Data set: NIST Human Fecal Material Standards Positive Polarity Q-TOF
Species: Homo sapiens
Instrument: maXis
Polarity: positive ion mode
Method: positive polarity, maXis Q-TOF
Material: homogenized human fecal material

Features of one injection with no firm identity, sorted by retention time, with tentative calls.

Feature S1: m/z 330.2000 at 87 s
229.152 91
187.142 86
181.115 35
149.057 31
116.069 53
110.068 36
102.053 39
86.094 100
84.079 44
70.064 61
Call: [M+H]+ of C15H27N3O5; a weak lead is Ile-Thr-Pro, CCC(C)C(N)C(=O)NC(C(=O)N1CCCC1C(=O)O)C(C)O or something close to it. Confidence 0.51.
Structure candidates for C15H27N3O5 [M+H]+, most likely first: Thr-Leu-Pro, CC(C)CC(NC(=O)C(N)C(C)O)C(=O)N1CCCC1C(=O)O: 0.07; Thr-Ile-Pro, CCC(C)C(NC(=O)C(N)C(C)O)C(=O)N1CCCC1C(=O)O: 0.06; Ile-Thr-Pro, CCC(C)C(N)C(=O)NC(C(=O)N1CCCC1C(=O)O)C(C)O: 0.06; Leu-Thr-Pro, CC(C)CC(N)C(=O)NC(C(=O)N1CCCC1C(=O)O)C(C)O: 0.04; none of these: 0.77
Annotated peaks: 70.064 C4H8N+; 84.079 C5H10N+; 86.094 C5H12N+; 102.053 C4H8NO2+; 116.069 C5H10NO2+; 149.057 C9H9O2+; 187.142 C9H19N2O2+; 229.152 C11H21N2O3+

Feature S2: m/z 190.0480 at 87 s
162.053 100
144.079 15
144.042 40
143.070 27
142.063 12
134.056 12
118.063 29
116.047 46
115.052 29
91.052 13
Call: Best ion formula, uncertain: C10H8NO3+. A better scan would help confirm this. Confidence 0.59.
Annotated peaks: 115.052 C9H7+ (CHNO3 lost); 116.047 C8H6N+ (C2H2O3 lost); 118.063 C8H8N+ (C2O3 lost); 144.042 C9H6NO+ (CH2O2 lost); 162.053 C9H8NO2+ (CO lost)

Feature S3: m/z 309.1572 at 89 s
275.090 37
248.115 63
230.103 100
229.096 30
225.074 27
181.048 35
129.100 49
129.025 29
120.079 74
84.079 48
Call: Small ions: 84.079 C5H10N+. Ranked ion formulas (unconfirmed): C19H21N2O2+ 0.27.

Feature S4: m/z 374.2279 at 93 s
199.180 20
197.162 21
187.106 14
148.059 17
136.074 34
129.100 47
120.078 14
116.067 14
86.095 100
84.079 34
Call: C17H32N3O6+; most likely C17H31N3O6 as [M+H]+. No structure assigned. Confidence 0.96.
Structure candidates for C17H31N3O6 [M+H]+, most likely first: Leu-Leu-Glu, CC(C)CC(N)C(=O)NC(CC(C)C)C(=O)NC(CCC(=O)O)C(=O)O: 0.09; Ile-Ile-Glu, CCC(C)C(N)C(=O)NC(C(=O)NC(CCC(=O)O)C(=O)O)C(C)CC: 0.05; none of these: 0.86
Annotated peaks: 84.079 C5H10N+; 86.095 C5H12N+; 129.100 C6H13N2O+; 136.074 C8H10NO+; 148.059 C5H10NO4+; 187.106 C8H15N2O3+; 197.162 C11H21N2O+

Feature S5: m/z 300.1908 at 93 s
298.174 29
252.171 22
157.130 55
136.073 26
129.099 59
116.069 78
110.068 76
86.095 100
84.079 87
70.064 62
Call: Best ion formula, uncertain: C14H26N3O4+. Confidence 0.55.
Structure candidates for C14H25N3O4 [M+H]+, most likely first: Leu-Ala-Pro, CC(C)CC(N)C(=O)NC(C)C(=O)N1CCCC1C(=O)O: 0.19; Ala-Leu-Pro, CC(C)CC(NC(=O)C(C)N)C(=O)N1CCCC1C(=O)O: 0.08; Ala-Ile-Pro, CCC(C)C(NC(=O)C(C)N)C(=O)N1CCCC1C(=O)O: 0.08; Ile-Ala-Pro, CCC(C)C(N)C(=O)NC(C)C(=O)N1CCCC1C(=O)O: 0.07; none of these: 0.58
Annotated peaks: 70.064 C4H8N+; 84.079 C5H10N+; 86.095 C5H12N+; 116.069 C5H10NO2+; 136.073 C8H10NO+

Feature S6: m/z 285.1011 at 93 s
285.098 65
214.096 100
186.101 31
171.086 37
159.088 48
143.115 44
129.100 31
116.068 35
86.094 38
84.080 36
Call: Small ions: 116.068 C5H10NO2+, 84.080 C5H10N+.

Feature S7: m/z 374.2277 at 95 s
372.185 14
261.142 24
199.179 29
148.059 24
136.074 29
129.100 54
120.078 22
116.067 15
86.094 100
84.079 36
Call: C17H32N3O6+; most likely C17H31N3O6 as [M+H]+. No structure assigned. Confidence 0.95.
Structure candidates for C17H31N3O6 [M+H]+, most likely first: Leu-Leu-Glu, CC(C)CC(N)C(=O)NC(CC(C)C)C(=O)NC(CCC(=O)O)C(=O)O: 0.09; Ile-Ile-Glu, CCC(C)C(N)C(=O)NC(C(=O)NC(CCC(=O)O)C(=O)O)C(C)CC: 0.05; none of these: 0.86
Annotated peaks: 84.079 C5H10N+; 86.094 C5H12N+; 129.100 C6H13N2O+; 136.074 C8H10NO+; 148.059 C5H10NO4+; 199.179 C11H23N2O+; 261.142 C11H21N2O5+

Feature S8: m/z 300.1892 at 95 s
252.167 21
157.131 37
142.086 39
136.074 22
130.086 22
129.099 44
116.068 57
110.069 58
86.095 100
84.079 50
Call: Small ions: 142.086 C7H12NO2+, 130.086 C6H12NO2+, 86.095 C5H12N+.
